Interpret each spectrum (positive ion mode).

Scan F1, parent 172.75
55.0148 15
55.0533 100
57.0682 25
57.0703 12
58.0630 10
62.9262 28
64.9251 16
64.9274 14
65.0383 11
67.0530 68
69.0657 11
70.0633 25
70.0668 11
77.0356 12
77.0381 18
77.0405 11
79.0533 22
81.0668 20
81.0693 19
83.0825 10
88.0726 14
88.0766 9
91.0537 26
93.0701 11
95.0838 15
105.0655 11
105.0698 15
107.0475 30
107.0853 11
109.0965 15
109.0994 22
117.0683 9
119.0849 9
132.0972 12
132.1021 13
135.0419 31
No formula scored well. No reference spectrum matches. Observed at 15.9 min.

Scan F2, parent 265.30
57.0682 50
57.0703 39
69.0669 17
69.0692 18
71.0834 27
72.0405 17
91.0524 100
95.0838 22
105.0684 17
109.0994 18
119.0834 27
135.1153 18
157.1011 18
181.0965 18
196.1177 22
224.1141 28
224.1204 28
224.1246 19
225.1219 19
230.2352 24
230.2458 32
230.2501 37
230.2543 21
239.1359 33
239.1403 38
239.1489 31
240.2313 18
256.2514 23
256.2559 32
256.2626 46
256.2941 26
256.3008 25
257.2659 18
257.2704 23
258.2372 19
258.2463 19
Low-mass fragments fit 57.0703 C4H9+. No formula scored well. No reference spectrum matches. Observed at 15.9 min.

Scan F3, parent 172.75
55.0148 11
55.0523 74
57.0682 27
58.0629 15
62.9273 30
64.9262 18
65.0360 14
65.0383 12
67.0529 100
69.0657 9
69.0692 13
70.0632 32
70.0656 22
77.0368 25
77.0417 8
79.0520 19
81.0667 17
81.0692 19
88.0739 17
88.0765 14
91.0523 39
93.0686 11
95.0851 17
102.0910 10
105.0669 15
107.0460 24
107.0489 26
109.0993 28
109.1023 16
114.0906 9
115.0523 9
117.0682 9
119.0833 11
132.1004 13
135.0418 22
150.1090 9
No formula scored well. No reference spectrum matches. Observed at 15.9 min.

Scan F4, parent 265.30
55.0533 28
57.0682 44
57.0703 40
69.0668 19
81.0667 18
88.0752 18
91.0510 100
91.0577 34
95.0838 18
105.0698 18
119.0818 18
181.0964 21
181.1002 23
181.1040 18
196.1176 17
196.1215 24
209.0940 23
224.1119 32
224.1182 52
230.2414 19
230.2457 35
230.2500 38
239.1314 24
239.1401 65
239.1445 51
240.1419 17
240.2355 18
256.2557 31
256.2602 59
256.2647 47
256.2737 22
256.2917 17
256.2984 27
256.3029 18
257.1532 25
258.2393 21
Low-mass fragments fit 57.0703 C4H9+. No formula scored well. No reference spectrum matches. Observed at 15.9 min.

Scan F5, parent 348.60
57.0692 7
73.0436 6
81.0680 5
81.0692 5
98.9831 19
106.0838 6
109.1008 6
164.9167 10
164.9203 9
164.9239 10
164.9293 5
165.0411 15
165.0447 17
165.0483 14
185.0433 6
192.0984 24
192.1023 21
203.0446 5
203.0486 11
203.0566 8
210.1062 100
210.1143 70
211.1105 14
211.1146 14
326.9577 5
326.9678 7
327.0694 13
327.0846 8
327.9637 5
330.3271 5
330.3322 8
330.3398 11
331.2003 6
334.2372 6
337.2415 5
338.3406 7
Low-mass fragments fit 109.1008 C8H13+. No formula scored well. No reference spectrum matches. Observed at 15.9 min.

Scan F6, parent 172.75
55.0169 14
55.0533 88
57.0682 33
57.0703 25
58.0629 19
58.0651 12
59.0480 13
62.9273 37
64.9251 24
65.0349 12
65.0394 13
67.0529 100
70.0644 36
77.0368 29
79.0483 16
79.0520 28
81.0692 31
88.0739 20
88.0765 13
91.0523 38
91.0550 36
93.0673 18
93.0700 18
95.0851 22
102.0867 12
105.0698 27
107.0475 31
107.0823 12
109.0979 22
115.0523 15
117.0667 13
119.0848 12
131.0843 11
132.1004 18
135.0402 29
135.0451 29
No formula scored well. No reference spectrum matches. Observed at 15.9 min.

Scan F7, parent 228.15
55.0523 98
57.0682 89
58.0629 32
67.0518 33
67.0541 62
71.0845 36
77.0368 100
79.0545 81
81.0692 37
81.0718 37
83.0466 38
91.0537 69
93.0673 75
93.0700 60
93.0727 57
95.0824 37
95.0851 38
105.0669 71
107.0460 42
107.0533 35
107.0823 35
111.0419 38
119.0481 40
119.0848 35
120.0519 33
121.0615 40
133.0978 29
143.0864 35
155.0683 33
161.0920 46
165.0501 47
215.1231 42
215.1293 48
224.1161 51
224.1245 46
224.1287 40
Low-mass fragments fit 95.0851 C7H11+, 93.0700 C7H9+, 79.0545 C6H7+, 67.0541 C5H7+. No formula scored well. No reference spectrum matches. Observed at 15.9 min.

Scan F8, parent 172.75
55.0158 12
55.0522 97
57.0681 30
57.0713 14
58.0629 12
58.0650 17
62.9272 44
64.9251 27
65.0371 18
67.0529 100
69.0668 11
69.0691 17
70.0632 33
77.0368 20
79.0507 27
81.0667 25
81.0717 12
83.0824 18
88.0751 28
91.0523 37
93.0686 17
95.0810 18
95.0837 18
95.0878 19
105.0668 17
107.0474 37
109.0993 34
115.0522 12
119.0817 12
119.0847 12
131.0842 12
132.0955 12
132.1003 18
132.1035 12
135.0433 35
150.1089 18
No formula scored well. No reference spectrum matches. Observed at 15.9 min.

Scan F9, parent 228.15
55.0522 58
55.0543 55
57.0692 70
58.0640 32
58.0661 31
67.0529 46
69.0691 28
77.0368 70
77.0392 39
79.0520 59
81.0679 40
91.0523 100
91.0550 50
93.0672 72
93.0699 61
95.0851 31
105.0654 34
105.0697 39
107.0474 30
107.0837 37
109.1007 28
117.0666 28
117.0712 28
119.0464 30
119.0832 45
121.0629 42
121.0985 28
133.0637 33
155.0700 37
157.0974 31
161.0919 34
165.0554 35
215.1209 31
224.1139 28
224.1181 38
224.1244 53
Low-mass fragments fit 105.0697 C8H9+, 93.0699 C7H9+, 55.0543 C4H7+. No formula scored well. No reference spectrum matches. Observed at 15.9 min.

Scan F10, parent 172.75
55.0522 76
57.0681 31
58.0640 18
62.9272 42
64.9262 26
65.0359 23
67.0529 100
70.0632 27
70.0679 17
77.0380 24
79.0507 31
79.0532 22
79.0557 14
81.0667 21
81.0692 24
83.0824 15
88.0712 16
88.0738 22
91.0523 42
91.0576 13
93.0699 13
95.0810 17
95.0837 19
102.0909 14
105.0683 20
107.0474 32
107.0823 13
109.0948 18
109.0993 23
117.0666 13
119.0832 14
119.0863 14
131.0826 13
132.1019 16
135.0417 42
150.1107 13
No formula scored well. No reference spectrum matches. Observed at 16.0 min.

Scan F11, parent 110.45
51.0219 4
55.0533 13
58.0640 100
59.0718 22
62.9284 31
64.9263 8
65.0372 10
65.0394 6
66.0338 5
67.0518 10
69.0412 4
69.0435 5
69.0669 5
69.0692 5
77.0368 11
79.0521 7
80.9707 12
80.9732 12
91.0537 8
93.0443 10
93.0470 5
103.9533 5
No formula scored well. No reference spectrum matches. Observed at 16.0 min.

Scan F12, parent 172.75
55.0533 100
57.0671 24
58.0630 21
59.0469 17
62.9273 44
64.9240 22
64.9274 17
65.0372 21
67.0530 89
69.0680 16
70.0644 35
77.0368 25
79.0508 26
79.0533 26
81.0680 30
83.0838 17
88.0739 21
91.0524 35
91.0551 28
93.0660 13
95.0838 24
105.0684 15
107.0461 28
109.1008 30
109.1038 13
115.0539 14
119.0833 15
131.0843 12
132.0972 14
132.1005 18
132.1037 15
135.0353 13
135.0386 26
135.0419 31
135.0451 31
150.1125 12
No formula scored well. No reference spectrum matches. Observed at 16.0 min.

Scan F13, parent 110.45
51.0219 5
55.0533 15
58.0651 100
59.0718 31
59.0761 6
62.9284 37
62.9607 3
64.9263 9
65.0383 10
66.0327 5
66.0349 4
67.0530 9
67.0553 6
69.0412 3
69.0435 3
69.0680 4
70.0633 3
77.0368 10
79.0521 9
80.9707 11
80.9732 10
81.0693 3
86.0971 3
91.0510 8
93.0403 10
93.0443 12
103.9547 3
No formula scored well. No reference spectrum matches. Observed at 16.0 min.

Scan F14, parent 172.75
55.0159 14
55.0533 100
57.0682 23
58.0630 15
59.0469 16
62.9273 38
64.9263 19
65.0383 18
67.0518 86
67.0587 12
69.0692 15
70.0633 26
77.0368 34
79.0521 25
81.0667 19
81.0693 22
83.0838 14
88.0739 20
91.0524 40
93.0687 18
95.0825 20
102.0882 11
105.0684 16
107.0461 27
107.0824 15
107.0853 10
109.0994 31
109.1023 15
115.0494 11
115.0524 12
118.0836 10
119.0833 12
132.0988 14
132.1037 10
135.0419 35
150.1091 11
No formula scored well. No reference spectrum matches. Observed at 16.0 min.

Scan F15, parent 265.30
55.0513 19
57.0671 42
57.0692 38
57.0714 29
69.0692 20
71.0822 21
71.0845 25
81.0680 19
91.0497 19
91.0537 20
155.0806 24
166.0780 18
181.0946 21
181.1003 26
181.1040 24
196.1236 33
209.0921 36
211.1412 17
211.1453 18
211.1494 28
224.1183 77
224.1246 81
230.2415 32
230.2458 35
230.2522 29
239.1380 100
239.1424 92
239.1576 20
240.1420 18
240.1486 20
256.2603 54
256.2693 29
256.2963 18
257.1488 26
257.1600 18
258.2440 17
No formula scored well. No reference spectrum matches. Observed at 16.0 min.

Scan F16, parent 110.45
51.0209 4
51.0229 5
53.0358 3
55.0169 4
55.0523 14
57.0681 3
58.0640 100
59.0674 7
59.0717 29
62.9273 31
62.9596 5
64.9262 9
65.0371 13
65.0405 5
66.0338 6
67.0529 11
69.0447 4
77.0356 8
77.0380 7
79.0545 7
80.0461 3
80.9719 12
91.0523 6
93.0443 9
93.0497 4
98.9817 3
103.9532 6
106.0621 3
No formula scored well. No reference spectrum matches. Observed at 16.0 min.

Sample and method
Source given for the study: Water
Material: drinking water passive sampler extract
Method: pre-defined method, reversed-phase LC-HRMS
